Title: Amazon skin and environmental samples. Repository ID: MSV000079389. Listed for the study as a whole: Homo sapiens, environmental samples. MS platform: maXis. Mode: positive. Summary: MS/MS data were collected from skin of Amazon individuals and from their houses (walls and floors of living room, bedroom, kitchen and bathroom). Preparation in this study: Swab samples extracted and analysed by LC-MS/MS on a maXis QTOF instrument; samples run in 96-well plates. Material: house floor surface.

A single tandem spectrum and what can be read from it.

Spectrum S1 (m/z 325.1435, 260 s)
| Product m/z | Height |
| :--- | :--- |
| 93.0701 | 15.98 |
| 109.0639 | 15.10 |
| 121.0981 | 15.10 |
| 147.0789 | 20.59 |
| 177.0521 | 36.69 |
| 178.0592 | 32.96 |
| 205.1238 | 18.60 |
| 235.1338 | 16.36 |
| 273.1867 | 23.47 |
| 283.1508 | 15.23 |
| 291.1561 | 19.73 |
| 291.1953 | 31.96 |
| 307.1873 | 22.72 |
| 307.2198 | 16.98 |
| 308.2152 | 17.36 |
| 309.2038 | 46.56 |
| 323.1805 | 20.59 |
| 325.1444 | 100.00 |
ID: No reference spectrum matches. No confident formula. Neutral losses: H2S to 291.1561. Low-mass fragments fit 93.0701 C7H9+.
